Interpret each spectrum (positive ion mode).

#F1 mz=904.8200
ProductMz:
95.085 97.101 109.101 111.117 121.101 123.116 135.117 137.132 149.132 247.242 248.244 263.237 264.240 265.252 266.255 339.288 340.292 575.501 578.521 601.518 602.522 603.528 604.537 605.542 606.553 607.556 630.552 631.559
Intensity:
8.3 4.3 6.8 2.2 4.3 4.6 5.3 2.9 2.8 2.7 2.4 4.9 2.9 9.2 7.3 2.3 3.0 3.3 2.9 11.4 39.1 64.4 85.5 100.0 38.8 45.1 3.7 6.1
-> Ion formula C57H108NO6+; adduct and structure open. The selected precursor is its M+2 isotope peak. RT = 1704 s

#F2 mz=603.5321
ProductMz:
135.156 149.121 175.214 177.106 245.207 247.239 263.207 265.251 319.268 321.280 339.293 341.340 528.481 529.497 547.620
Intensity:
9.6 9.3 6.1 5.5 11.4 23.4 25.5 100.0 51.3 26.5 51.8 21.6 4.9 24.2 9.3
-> Tentative composition C39H71O4+. RT = 1704 s

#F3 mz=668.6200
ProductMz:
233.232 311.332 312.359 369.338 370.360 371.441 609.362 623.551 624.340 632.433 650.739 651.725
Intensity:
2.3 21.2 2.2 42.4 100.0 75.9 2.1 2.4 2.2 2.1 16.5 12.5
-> Tentative composition C41H82NO5+. This scan alone may not settle the call. Some main peaks are unassigned, so the spectrum may be mixed. RT = 1726 s

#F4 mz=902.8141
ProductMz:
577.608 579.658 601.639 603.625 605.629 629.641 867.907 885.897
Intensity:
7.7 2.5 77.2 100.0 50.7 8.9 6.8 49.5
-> Tentative composition C57H108NO6+. RT = 1708 s

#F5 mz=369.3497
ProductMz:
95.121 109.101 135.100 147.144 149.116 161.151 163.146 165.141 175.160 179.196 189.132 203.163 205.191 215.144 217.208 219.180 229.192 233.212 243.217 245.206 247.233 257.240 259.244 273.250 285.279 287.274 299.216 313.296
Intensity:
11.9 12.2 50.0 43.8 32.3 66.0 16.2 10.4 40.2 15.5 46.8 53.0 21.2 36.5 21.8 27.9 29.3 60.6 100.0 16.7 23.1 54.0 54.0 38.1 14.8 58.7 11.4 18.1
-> Tentative composition C27H45+. This scan alone may not settle the call. Some main peaks are unassigned, so the spectrum may be mixed. RT = 1721 s

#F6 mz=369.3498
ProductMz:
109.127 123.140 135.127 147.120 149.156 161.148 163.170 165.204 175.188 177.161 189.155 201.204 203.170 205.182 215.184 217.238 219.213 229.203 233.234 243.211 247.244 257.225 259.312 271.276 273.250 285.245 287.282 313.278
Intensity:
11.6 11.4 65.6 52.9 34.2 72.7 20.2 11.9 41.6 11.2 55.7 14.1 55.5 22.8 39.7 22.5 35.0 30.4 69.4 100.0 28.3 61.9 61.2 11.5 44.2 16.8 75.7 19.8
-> Tentative composition C27H45+. Some main peaks are unassigned, so the spectrum may be mixed. RT = 1704 s

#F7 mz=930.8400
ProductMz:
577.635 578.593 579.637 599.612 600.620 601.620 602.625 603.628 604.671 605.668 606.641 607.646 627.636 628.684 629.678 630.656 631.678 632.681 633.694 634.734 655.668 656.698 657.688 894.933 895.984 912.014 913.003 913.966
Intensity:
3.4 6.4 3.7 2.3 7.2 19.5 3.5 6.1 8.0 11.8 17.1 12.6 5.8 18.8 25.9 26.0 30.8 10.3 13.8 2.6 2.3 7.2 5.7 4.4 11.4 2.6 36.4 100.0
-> Tentative composition C59H110NO6+. The selected precursor is its M+2 isotope peak. RT = 1709 s

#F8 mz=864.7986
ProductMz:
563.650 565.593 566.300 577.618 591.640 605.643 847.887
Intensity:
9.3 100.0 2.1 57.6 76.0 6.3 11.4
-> C54H106NO6+; most likely C54H102O6 as [M+NH4]+. No structure assigned. Class: Glycerolipids. This scan alone may not settle the call. RT = 1708 s.
Fragment ions: 563.650 C40H83+; 565.593 C38H77O2+; 591.640 C41H83O+

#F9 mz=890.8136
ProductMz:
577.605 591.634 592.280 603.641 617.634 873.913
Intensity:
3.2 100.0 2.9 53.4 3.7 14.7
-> Ion formula C56H108NO6+; adduct and structure open. This scan alone may not settle the call. RT = 1706 s

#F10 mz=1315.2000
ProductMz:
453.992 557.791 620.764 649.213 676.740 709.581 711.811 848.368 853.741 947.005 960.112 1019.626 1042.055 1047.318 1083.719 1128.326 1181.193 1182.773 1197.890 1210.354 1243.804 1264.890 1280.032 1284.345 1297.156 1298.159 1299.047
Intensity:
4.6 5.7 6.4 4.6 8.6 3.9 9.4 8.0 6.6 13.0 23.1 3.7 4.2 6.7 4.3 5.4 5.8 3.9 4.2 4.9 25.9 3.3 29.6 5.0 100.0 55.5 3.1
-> Ion formula C90H156NO4+; adduct and structure open. Another ion of the same compound would help confirm this. RT = 1718 s

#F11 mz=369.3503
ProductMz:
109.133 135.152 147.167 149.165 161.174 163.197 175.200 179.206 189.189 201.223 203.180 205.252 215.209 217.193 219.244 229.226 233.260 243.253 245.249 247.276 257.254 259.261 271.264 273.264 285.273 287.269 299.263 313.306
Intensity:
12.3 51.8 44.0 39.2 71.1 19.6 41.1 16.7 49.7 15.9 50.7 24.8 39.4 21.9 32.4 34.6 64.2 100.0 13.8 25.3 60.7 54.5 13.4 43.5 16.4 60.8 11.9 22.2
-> Ion formula C27H45+; adduct and structure open. This scan alone may not settle the call. Some main peaks are unassigned, so the spectrum may be mixed. RT = 1713 s

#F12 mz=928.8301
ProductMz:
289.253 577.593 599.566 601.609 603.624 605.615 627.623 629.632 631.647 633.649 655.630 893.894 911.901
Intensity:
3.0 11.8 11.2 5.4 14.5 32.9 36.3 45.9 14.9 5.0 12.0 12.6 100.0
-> Ion formula C59H110NO6+; adduct and structure open. RT = 1710 s

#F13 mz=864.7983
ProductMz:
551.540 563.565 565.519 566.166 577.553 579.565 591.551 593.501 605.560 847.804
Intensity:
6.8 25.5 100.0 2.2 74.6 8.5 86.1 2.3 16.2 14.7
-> Ion formula C54H106NO6+; adduct and structure open. Class: Glycerolipids. This scan alone may not settle the call. RT = 1718 s.
Fragment ions: 551.540 C36H71O3+; 565.519 C36H69O4+; 577.553 C38H73O3+

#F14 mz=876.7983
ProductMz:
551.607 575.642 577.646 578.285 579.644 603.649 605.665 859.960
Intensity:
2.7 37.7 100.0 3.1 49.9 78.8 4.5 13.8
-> Tentative composition C55H106NO6+. RT = 1708 s

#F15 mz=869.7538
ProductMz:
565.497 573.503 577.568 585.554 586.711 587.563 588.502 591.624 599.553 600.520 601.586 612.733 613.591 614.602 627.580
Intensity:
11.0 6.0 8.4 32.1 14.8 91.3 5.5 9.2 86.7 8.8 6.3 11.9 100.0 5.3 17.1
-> Ion formula C54H102NaO6+; adduct and structure open. This scan alone may not settle the call. RT = 1713 s

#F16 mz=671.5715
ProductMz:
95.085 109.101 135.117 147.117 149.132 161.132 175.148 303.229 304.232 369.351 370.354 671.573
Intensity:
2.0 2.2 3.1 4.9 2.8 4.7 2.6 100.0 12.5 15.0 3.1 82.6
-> Tentatively the lipid CE 18:2 (C45H76O2, [M+Na]+). RT = 1715 s.
Fragment ions: 147.117 C11H15+; 161.132 C12H17+; 303.229 C18H32NaO2+; 369.351 C27H45+; 671.573 C45H76NaO2+ precursor

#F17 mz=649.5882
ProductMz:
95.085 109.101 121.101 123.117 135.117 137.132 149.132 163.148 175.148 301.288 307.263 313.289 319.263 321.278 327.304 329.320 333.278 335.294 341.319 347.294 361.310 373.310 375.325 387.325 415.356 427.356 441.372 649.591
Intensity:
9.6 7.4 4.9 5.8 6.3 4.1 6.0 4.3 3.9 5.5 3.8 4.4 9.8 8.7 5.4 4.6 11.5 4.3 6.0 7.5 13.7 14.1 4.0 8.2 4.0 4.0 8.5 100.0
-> Tentatively the lipid CE 18:2 (C45H76O2, [M+H]+). RT = 1722 s.
Fragment ions: 95.085 C7H11+; 109.101 C8H13+; 121.101 C9H13+; 123.117 C9H15+; 135.117 C10H15+; 137.132 C10H17+; 149.132 C11H17+; 163.148 C12H19+; 175.148 C13H19+; 301.288 C22H37+; 307.263 C20H35O2+; 313.289 C23H37+; 319.263 C21H35O2+; 321.278 C21H37O2+; 327.304 C24H39+; 329.320 C24H41+; 333.278 C22H37O2+; 335.294 C22H39O2+; 341.319 C25H41+; 347.294 C23H39O2+; 361.310 C24H41O2+; 373.310 C25H41O2+; 375.325 C25H43O2+; 387.325 C26H43O2+; 415.356 C28H47O2+; 427.356 C29H47O2+; 441.372 C30H49O2+; 649.591 C45H77O2+ precursor

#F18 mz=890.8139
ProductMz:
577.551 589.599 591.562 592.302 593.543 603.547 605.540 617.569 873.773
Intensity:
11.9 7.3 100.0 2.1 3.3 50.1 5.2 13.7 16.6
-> Tentative composition C56H108NO6+. This scan alone may not settle the call. RT = 1716 s

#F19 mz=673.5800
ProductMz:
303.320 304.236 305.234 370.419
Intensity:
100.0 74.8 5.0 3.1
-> Tentative composition C45H76NaO2+. The selected precursor is its M+2 isotope peak. RT = 1727 s

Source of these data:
MS platform: LTQ Velos ETD
Method: LC-MS/MS lipidomics, positive mode
Run type: pooled QC
Data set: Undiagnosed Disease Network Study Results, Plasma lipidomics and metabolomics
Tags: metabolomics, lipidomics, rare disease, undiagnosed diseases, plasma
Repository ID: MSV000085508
